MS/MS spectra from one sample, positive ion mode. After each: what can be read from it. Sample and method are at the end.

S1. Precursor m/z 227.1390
pic 227.1391 / 25 precursor; pic 200.0708 / 6; pic 199.0869 / 8; pic 182.1540 / 8; pic 182.0600 / 9; pic 181.1333 / 9 C10H17N2O+ (CH2O2 lost); pic 156.0810 / 7 C11H10N+ (H9NO3 lost); pic 144.0808 / 18 C10H10N+ (CH9NO3 lost); pic 114.0917 / 14 C6H12NO+; pic 114.0552 / 10 C5H8NO2+; pic 100.1126 / 16 C6H14N+; pic 86.0970 / 100 C5H12N+; pic 86.0605 / 12 C4H8NO+; pic 69.0705 / 8 C5H9+
Interpretation: Ion C11H19N2O3+, likely [M+H]+ of C11H18N2O3; structure open. Confidence 0.79. It comes off at 3.0 min.
Possible structures for C11H18N2O3 [M+H]+ (probability): cyclo(L-Leu-L-4-Hyp), CC(C)CC1NC(=O)C2CC(O)CN2C1=O (15%) | CC(C)CC1NC(=O)C2C(O)CCN2C1=O (11%) | CCC(C)C1NC(=O)C2CC(O)CN2C1=O (6%) | CCC(C)C1NC(=O)C2C(O)CCN2C1=O (4%) | CC(C)CC1N=C(O)C2CCC(O)N2C1=O (3%) | something else (61%)

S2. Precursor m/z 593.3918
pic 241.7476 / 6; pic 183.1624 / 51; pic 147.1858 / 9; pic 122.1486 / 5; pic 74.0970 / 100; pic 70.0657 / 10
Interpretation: Small ions: 74.0970 C4H12N+, 70.0657 C4H8N+. It comes off at 3.0 min.

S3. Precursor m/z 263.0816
pic 263.0811 / 100 precursor; pic 248.0237 / 4; pic 245.0710 / 35 C16H9N2O+ (H2O lost); pic 217.2423 / 4; pic 217.0764 / 1; pic 216.0515 / 7; pic 214.0558 / 6; pic 185.0705 / 1; pic 120.0807 / 1; pic 105.0702 / 1; pic 91.0546 / 1; pic 70.0657 / 1
Interpretation: Ion C16H11N2O2+, likely [M+H]+ of C16H10N2O2; structure open. Confidence 0.84. It comes off at 3.0 min.
Possible structures for C16H10N2O2 [M+H]+ (probability): 5,12-dihydroquinolino[4,3-b]quinoline-6,7-dione, O=c1[nH]c2ccccc2c2[nH]c3ccccc3c(=O)c12 (20%) | 5,8-dihydroquinolino[3,4-c]quinoline-6,7-dione, O=c1[nH]c2ccccc2c2c1c(=O)[nH]c1ccccc12 (13%) | 6,12-dihydroquinolino[4,3-c]quinoline-5,11-dione, O=c1[nH]c2ccccc2c2c(=O)[nH]c3ccccc3c12 (4%) | something else (63%)

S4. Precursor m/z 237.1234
pic 219.1493 / 31; pic 218.8269 / 7; pic 191.1514 / 11; pic 191.1180 / 100 C11H15N2O+ (CH2O2 lost); pic 173.1079 / 12 C11H13N2+ (CH2O2 + H2O lost); pic 149.0707 / 2; pic 135.0554 / 15 C7H7N2O+; pic 124.0396 / 25 C6H6NO2+; pic 123.0555 / 54 C6H7N2O+; pic 121.0761 / 3; pic 109.0763 / 3; pic 96.0447 / 11 C5H6NO+; pic 80.0497 / 3; pic 69.0705 / 14 C5H9+
Interpretation: Likely 3-methyl-2-(pyridine-2-carbonylamino)pentanoic acid, CCC(C)C(NC(=O)c1ccccn1)C(=O)O or a close isomer (C12H16N2O3, [M+H]+). Confidence 0.71. It comes off at 3.0 min.
Possible structures for C12H16N2O3 [M+H]+ (probability): 3-methyl-2-(pyridine-2-carbonylamino)pentanoic acid, CCC(C)C(NC(=O)c1ccccn1)C(=O)O (71%) | something else (29%)

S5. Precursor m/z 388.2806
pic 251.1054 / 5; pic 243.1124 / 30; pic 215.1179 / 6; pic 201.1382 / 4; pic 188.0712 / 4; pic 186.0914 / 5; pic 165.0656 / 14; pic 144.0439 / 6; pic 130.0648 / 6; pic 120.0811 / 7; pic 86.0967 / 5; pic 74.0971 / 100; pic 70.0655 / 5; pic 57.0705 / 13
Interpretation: Small ions: 120.0811 C8H10N+, 86.0967 C5H12N+. It comes off at 3.0 min.

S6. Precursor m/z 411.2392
pic 217.7679 / 3; pic 193.0973 / 27 C10H13N2O2+; pic 74.0971 / 100 C4H12N+; pic 70.0658 / 1; pic 57.0706 / 10 C4H9+
Interpretation: Ion formula probably C23H31N4O3+. This ion alone may not settle the call. Confidence 0.54. It comes off at 3.0 min.

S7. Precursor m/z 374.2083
pic 303.2102 / 6; pic 287.0470 / 23; pic 243.1494 / 43 C15H19N2O+; pic 220.0050 / 11; pic 215.1185 / 45 C13H15N2O+; pic 146.0600 / 8 C9H8NO+; pic 130.0654 / 30 C9H8N+; pic 105.0704 / 7 C8H9+; pic 104.0711 / 37 C4H10NO2+; pic 87.0447 / 10 C4H7O2+; pic 86.0970 / 100 C5H12N+; pic 74.0970 / 38 C4H12N+; pic 72.0814 / 6 C4H10N+; pic 62.0609 / 8 C2H8NO+
Interpretation: Ion formula probably C20H28N3O4+. Confidence 0.58. It comes off at 3.0 min.

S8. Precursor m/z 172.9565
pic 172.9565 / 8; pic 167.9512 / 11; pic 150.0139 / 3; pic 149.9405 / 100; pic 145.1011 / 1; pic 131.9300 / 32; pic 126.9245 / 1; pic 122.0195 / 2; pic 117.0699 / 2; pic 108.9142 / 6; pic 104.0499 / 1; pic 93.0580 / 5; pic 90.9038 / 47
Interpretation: Likely inorganic or metal-containing ion. Confidence 0.80. It comes off at 3.0 min.

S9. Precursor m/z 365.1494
pic 311.1565 / 3; pic 270.7678 / 3; pic 268.7062 / 4; pic 262.0863 / 100 C17H12NO2+; pic 252.1036 / 8; pic 250.0863 / 27 C16H12NO2+; pic 234.0913 / 11 C16H12NO+; pic 209.1147 / 4; pic 195.0806 / 5 C14H11O+; pic 144.0443 / 28 C9H6NO+; pic 116.0706 / 7 C5H10NO2+; pic 105.0339 / 6 C7H5O+; pic 86.0607 / 4 C4H8NO+; pic 70.0657 / 40 C4H8N+
Interpretation: Ion C21H21N2O4+, likely [M+H]+ of C21H20N2O4; structure open. Confidence 0.71. It comes off at 3.0 min.

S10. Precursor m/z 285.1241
pic 285.1233 / 53 precursor; pic 267.1137 / 2; pic 257.1297 / 5 C15H17N2O2+ (CO lost); pic 253.1689 / 2; pic 239.1178 / 28 C15H15N2O+ (CH2O2 lost); pic 239.0910 / 2; pic 224.0952 / 6; pic 219.2596 / 3; pic 211.1235 / 6 C14H15N2+ (C2H2O3 lost); pic 197.0707 / 1; pic 130.0660 / 2; pic 120.0810 / 5 C8H10N+; pic 120.0447 / 100 C7H6NO+; pic 92.0496 / 2
Interpretation: Ion C16H17N2O3+, likely [M+H]+ of C16H16N2O3; structure open. Confidence 0.99. It comes off at 3.1 min.
Possible structures for C16H16N2O3 [M+H]+ (probability): Cc1ncccc1C(=O)NC(Cc1ccccc1)C(=O)O (13%) | 2-[(4-aminobenzoyl)amino]-3-phenylpropanoic acid, Nc1ccc(C(=O)NC(Cc2ccccc2)C(=O)O)cc1 (11%) | something else (76%)

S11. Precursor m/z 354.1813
pic 312.1700 / 5; pic 303.3361 / 5; pic 281.1275 / 6; pic 209.1285 / 13 C11H17N2O2+; pic 195.1132 / 39 C10H15N2O2+; pic 181.1337 / 17 C10H17N2O+; pic 167.1180 / 100 C9H15N2O+; pic 153.1383 / 4 C9H17N2+; pic 139.1232 / 11 C8H15N2+; pic 130.0650 / 5 C9H8N+; pic 74.0971 / 15 C4H12N+; pic 72.0816 / 11 C4H10N+; pic 70.0656 / 7 C4H8N+; pic 68.0502 / 10 C4H6N+
Interpretation: Ion formula probably C20H24N3O3+. Confidence 0.69. It comes off at 3.1 min.

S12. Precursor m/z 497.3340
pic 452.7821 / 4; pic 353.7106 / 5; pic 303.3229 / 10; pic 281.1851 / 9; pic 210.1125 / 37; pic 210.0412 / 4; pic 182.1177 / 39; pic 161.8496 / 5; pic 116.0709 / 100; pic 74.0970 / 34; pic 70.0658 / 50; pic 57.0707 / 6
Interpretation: Small ions: 116.0709 C5H10NO2+, 74.0970 C4H12N+. It comes off at 3.1 min.

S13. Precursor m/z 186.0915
pic 186.0914 / 100 precursor; pic 171.0674 / 2; pic 168.0808 / 27 C12H10N+ (H2O lost); pic 159.0807 / 1; pic 158.0963 / 7 C11H12N+ (CO lost); pic 158.0600 / 1 C10H8NO+ (C2H4 lost); pic 144.0808 / 19 C10H10N+ (C2H2O lost); pic 144.0449 / 1 C9H6NO+ (C3H6 lost); pic 143.0729 / 8 C10H9N+•; pic 130.0655 / 3 C9H8N+ (C3H4O lost); pic 75.1003 / 1; pic 74.0968 / 2; pic 69.0341 / 19 C4H5O+; pic 55.0185 / 1
Interpretation: Ion C12H12NO+, likely [M+H]+ of C12H11NO; structure open. Confidence 0.86. It comes off at 3.1 min.
Possible structures for C12H11NO [M+H]+ (probability): N-(2-ethynylphenyl)but-2-enamide, C#Cc1ccccc1NC(=O)C=CC (5%) | 1-(1H-indol-3-yl)but-2-en-1-one, CC=CC(=O)c1c[nH]c2ccccc12 (5%) | something else (90%)

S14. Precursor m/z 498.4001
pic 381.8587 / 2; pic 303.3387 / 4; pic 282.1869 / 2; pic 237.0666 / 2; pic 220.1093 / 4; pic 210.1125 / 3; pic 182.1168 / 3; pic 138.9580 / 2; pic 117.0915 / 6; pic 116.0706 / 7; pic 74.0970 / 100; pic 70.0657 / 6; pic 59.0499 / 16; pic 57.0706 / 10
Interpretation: Small ions: 117.0915 C6H13O2+, 116.0706 C5H10NO2+, 74.0970 C4H12N+, 70.0657 C4H8N+. It comes off at 3.1 min.

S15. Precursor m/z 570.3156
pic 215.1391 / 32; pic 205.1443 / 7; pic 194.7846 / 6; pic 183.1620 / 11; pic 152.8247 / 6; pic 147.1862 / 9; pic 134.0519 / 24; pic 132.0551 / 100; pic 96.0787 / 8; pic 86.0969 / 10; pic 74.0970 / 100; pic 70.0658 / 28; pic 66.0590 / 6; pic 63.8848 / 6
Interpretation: Small ions: 86.0969 C5H12N+, 74.0970 C4H12N+. It comes off at 3.1 min.

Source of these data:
Species: Bacillus subtilis
Study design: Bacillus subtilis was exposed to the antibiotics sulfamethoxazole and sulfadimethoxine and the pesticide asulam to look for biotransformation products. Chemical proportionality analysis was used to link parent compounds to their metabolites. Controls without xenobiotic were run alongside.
Run details: treatment: sulfamethoxazole
Data set: ChemProp2-Xenobiotic Metabolism
